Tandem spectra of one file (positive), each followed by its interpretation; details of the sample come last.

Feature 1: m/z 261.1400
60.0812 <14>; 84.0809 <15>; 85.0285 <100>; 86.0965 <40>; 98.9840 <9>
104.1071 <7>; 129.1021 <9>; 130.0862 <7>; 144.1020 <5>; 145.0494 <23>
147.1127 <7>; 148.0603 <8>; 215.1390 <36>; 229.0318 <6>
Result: Small ions: 144.1020 C7H14NO2+, 104.1071 C5H14NO+, 84.0809 C5H10N+, 60.0812 C3H10N+. No confident formula. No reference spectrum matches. Elutes at 22 s.

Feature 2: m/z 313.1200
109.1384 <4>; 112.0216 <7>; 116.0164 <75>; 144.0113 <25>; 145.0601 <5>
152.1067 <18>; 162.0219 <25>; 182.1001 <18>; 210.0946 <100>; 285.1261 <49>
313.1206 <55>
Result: Losses from the precursor: CO to 285.1261. Small ions: 152.1067 C9H14NO+. Formula candidates: C14H21N2O4S+, score 0.12. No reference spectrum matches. Elutes at 261 s.

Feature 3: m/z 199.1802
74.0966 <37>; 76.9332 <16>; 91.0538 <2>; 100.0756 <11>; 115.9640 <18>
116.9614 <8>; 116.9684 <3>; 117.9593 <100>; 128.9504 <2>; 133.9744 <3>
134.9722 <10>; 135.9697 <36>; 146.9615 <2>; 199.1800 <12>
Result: C11H23N2O+; most likely C11H22N2O as [M+H]+. No structure assigned. Much of the strong signal is not assigned to this ion. Elutes at 446 s.

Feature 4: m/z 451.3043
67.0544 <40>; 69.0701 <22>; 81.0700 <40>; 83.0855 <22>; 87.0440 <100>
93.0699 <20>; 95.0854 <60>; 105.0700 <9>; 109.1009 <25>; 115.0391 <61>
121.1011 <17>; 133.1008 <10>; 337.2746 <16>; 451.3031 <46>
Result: Formula candidates: C26H43O6+, score 0.86. If C26H43O6+: fragments: 337.2746 C21H37O3+, 133.1008 C10H13+, 121.1011 C9H13+, 115.0391 C5H7O3+, 109.1009 C8H13+, 105.0700 C8H9+, 95.0854 C7H11+, 93.0699 C7H9+, 87.0440 C4H7O2+, 83.0855 C6H11+, 81.0700 C6H9+, 69.0701 C5H9+, 67.0544 C5H7+. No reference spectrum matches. Elutes at 452 s.

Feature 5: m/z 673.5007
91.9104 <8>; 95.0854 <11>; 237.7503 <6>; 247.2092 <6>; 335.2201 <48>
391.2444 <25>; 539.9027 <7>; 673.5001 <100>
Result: Small ions: 95.0854 C7H11+. Formula candidates: C39H70NaO7+, score 0.19. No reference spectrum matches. Elutes at 571 s.

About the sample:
Organism: Mus musculus
Instrument: Q Exactive
Preparation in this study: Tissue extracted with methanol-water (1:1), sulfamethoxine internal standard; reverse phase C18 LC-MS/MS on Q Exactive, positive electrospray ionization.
Sex: female
Extract: methanol-water (1:1)
Method: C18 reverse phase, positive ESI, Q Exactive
Material: ovary
Study: ABX 3D Mouse Plates 17-21
